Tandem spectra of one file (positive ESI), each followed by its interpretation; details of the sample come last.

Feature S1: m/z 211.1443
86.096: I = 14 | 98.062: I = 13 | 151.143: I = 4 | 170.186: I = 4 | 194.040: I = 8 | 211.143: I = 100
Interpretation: C11H19N2O2+; most likely C11H18N2O2 as [M+H]+. No structure assigned. Eluted at 7.6 min.

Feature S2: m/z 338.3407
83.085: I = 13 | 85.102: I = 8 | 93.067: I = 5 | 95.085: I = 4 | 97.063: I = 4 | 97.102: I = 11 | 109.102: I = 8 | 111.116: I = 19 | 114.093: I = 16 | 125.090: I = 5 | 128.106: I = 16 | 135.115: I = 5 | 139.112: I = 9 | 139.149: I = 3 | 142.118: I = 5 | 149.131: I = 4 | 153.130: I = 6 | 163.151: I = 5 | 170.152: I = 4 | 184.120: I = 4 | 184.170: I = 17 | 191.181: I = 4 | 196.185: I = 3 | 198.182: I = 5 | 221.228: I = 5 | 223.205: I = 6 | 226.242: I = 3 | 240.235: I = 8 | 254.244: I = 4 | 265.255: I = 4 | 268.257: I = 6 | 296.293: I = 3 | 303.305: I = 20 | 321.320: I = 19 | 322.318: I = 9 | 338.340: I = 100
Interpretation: C22H44NO+; most likely C22H43NO as [M+H]+. No structure assigned. Eluted at 7.8 min.
Peak formulas, by exact mass: 83.085 C6H11+; 85.102 C6H13+; 95.085 C7H11+; 97.102 C7H13+; 109.102 C8H13+; 111.116 C8H15+; 128.106 C7H14NO+; 139.112 C9H15O+; 149.131 C11H17+; 184.170 C11H22NO+; 223.205 C15H27O+; 296.293 C19H38NO+ (C3H6 lost); 303.305 C22H39+ (H2O + NH3 lost); 338.340 precursor

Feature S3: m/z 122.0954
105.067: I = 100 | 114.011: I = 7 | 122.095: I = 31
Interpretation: Best ion formula, uncertain: C8H12N+. This scan alone may not settle the call. Eluted at 7.3 min.

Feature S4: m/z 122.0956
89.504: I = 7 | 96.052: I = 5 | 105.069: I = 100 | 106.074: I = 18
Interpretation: Composition C8H12N+; not identified further. Eluted at 6.8 min.
Peak formulas, by exact mass: 105.069 C8H9+ (NH3 lost)

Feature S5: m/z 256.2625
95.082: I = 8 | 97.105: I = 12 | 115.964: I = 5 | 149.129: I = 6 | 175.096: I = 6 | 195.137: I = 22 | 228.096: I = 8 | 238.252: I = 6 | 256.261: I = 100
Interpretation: Best ion formula, uncertain: C16H34NO+. Eluted at 7.0 min.

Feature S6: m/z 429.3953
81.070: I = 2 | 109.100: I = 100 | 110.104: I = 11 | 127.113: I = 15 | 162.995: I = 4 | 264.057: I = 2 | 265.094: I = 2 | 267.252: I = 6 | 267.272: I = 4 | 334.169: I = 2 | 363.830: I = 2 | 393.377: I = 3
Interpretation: Best ion formula, uncertain: C26H53O4+. This ion alone may not settle the call. Eluted at 7.7 min.
Peak formulas, by exact mass: 109.100 C8H13+; 127.113 C8H15O+

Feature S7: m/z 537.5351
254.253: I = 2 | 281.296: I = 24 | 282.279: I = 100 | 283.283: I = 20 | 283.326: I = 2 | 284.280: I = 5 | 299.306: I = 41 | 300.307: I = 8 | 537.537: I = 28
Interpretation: [M+H]+ of C34H68N2O2; a weak lead is N-[2-(hexadecanoylamino)ethyl]hexadecanamide, CCCCCCCCCCCCCCCC(=O)NCCNC(=O)CCCCCCCCCCCCCCC or something close to it. Eluted at 7.5 min.
Peak formulas, by exact mass: 281.296 C18H37N2+; 282.279 C18H36NO+; 299.306 C18H39N2O+; 537.537 precursor
Candidates for C34H68N2O2 [M+H]+, with the chance of each: N-[2-(hexadecanoylamino)ethyl]hexadecanamide, CCCCCCCCCCCCCCCC(=O)NCCNC(=O)CCCCCCCCCCCCCCC: 0.67; none of these: 0.33

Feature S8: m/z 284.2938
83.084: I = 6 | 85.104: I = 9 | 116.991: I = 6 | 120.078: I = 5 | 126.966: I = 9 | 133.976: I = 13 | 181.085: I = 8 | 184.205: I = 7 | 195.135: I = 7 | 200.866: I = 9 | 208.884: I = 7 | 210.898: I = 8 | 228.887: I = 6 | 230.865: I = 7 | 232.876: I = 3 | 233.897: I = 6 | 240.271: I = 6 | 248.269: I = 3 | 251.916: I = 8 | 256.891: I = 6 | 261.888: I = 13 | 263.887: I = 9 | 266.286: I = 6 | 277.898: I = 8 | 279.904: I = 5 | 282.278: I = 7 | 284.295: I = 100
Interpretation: Best ion formula, uncertain: C18H38NO+. Eluted at 7.7 min.

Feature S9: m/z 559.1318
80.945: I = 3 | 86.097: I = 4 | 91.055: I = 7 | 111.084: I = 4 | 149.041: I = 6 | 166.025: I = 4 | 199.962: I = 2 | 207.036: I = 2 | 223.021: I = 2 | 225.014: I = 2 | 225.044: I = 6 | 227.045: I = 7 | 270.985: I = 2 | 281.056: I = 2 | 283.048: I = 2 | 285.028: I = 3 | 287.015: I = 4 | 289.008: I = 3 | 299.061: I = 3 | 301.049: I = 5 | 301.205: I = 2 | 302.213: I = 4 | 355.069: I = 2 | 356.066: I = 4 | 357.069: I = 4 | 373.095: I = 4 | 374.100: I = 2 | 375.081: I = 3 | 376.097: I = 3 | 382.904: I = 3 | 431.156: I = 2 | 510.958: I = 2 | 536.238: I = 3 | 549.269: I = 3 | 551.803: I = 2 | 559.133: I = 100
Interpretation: Small ions: 91.055 C7H7+, 86.097 C5H12N+. Often a marker: 91.055 (benzyl or tropylium), 86.097 (leucine or isoleucine immonium); isomers are possible. Eluted at 6.7 min.

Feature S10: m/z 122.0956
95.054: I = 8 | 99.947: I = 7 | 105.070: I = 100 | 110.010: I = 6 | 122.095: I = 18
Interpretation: Best ion formula, uncertain: C8H12N+. This scan alone may not settle the call. Eluted at 6.8 min.
Peak formulas, by exact mass: 105.070 C8H9+ (NH3 lost); 122.095 precursor

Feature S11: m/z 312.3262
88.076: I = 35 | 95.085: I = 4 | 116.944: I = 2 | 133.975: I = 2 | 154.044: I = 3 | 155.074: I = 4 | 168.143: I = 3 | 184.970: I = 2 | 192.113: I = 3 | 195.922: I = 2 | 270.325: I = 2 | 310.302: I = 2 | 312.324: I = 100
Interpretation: Best ion formula, uncertain: C20H42NO+. Eluted at 7.3 min.
Peak formulas, by exact mass: 88.076 C4H10NO+; 95.085 C7H11+; 312.324 precursor

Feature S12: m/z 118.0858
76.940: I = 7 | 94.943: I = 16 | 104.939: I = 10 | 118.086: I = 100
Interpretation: Best ion formula, uncertain: C5H12NO2+. Eluted at 7.9 min.

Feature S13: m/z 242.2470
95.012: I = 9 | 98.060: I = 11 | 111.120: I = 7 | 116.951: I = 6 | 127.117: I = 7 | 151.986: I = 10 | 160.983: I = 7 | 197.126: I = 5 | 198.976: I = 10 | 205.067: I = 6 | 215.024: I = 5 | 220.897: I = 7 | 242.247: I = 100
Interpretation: Best ion formula, uncertain: C15H32NO+. This scan alone may not settle the call. Eluted at 6.7 min.

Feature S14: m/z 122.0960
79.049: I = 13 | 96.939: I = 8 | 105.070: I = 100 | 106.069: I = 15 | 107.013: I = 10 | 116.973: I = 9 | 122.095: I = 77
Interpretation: Composition C8H12N+; not identified further. This scan alone may not settle the call. Eluted at 7.7 min.
Peak formulas, by exact mass: 105.070 C8H9+ (NH3 lost); 122.095 precursor

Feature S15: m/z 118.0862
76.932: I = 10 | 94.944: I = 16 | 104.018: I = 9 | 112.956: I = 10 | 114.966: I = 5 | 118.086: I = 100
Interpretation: Composition C5H12NO2+; not identified further. Eluted at 6.6 min.

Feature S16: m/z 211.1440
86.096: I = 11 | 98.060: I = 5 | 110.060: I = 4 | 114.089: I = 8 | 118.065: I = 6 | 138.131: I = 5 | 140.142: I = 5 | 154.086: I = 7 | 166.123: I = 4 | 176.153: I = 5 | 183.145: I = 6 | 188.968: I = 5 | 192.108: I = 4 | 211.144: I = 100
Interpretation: [M+H]+ of C11H18N2O2; a weak lead is Cyclo(proline-leucine), CC(C)CC1NC(=O)C2CCCN2C1=O or something close to it. Likely class: Carboxylic acids and derivatives. Eluted at 7.1 min.
Peak formulas, by exact mass: 86.096 C5H12N+; 98.060 C5H8NO+; 110.060 C6H8NO+; 118.065 C8H8N+ (C3H11NO2 lost); 140.142 C9H18N+ (C2HNO2 lost); 154.086 C8H12NO2+ (C3H7N lost); 166.123 C10H16NO+ (CH3NO lost); 211.144 precursor
Candidates for C11H18N2O2 [M+H]+, with the chance of each: Cyclo(proline-leucine), CC(C)CC1NC(=O)C2CCCN2C1=O: 0.43; CCCCC1NC(=O)C2CCCN2C1=O: 0.09; none of these: 0.48

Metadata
Source given for the study: Homo sapiens
Acquired on: maXis
Setting: anaerobic
Extract: SPE, 100% methanol elution
Method: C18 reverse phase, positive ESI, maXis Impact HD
Material: culture supernatant
Medium: reinforced clostridial medium
Strain: Propionibacterium acnes HL037PA1
Data set: HMP cultures full set
Keywords: bacteria, cultures, gut
Repository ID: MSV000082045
